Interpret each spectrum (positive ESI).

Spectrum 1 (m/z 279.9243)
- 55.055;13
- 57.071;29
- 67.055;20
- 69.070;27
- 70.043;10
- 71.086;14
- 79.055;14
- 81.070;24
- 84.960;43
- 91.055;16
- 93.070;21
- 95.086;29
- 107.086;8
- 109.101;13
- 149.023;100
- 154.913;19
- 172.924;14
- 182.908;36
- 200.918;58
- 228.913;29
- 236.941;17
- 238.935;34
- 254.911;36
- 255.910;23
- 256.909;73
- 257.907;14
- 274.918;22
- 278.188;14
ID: Low-mass fragments fit 79.055 C6H7+, 71.086 C5H11+, 69.070 C5H9+, 67.055 C5H7+, 57.071 C4H9+. It comes off at 98 s.

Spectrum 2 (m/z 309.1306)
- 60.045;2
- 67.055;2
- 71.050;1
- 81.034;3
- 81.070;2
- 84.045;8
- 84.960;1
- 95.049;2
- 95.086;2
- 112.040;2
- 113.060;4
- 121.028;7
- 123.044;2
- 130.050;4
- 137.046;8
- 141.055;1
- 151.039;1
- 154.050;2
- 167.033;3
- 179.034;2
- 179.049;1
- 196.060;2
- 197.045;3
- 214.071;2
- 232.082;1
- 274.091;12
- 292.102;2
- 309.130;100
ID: Best ion formula, uncertain: C11H21N2O8+. It comes off at 98 s.
Chance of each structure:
- 5-N-Acetyl-2-deoxy-2,3-didehydro-neuraminic acid, CC(=O)NC1C(O)C=C(C(=O)O)OC1C(O)C(O)CO as [M+NH4]+ 0.09
- CC(=O)NC1C(O)CC(O)(C(=O)O)OC1C(O)C(O)CN as [M+H]+ 0.07
- none of these 0.84

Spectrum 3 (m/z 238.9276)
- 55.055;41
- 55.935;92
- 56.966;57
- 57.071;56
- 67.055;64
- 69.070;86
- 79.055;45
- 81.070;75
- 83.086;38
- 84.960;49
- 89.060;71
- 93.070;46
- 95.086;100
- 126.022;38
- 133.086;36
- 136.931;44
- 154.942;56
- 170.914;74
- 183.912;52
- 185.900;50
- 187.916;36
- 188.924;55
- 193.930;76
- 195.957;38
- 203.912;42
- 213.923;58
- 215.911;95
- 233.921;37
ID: Likely inorganic or metal-containing ion. This scan alone may not settle the call. It comes off at 99 s.

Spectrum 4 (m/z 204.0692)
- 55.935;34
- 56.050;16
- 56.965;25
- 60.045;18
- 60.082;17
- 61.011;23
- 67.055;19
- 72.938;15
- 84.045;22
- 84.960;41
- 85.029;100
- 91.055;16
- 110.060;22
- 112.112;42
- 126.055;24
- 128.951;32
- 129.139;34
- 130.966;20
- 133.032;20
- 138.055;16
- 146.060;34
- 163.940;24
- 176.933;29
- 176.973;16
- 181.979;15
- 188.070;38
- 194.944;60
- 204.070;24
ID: Low-mass fragments fit 112.112 C7H14N+, 110.060 C6H8NO+, 85.029 C4H5O2+, 84.045 C4H6NO+, 67.055 C5H7+. It comes off at 100 s.

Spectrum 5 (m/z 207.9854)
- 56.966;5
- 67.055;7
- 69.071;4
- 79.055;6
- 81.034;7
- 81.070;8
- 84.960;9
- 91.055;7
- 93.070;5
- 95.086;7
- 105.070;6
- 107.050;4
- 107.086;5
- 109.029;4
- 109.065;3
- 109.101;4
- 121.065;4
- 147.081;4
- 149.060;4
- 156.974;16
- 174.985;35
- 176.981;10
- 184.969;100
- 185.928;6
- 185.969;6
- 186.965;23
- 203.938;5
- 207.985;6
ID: Unassigned. It comes off at 100 s.

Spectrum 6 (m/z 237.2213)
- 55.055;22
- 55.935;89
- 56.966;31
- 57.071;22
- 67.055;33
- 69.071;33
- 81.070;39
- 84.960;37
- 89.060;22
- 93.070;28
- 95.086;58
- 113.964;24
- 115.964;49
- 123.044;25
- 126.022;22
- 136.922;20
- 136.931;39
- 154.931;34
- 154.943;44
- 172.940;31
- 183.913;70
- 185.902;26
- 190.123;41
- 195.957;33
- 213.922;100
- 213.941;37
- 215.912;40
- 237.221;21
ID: Fragment formulas: 95.086 C7H11+, 81.070 C6H9+. Best ion formula, uncertain: C16H29O+. Some main peaks are unassigned, so the spectrum may be mixed. It comes off at 101 s.

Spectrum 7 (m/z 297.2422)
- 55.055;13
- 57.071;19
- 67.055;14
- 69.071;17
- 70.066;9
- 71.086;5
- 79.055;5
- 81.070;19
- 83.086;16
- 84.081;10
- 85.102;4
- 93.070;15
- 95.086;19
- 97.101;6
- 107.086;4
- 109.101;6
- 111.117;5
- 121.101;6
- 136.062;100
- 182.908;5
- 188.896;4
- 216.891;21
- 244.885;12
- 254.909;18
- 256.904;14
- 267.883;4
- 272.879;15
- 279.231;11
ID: Assigned ions: 95.086 C7H11+, 81.070 C6H9+, 57.071 C4H9+. Ion formula C18H33O3+; adduct and structure open. Some main peaks are unassigned, so the spectrum may be mixed. It comes off at 101 s.

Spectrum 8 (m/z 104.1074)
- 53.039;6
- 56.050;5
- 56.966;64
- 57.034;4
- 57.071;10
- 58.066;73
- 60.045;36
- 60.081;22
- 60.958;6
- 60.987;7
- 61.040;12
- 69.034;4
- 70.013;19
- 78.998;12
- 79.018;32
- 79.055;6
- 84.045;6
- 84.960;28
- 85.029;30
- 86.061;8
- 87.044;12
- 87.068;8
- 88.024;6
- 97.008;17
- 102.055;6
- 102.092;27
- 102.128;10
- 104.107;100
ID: Peaks explained: 60.081 C3H10N+, 60.045 C2H6NO+, 58.066 C3H8N+, 57.071 C4H9+. Best ion formula, uncertain: C5H14NO+. It comes off at 101 s.

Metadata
Organism or sample type: Mus musculus
Mass spectrometer: Q Exactive
Extract: methanol-water (1:1)
Material: heart slices
Method: C8 column, positive mode, Q Exactive
Latitude and longitude as deposited: 35.19 N, 97.44 W
Study: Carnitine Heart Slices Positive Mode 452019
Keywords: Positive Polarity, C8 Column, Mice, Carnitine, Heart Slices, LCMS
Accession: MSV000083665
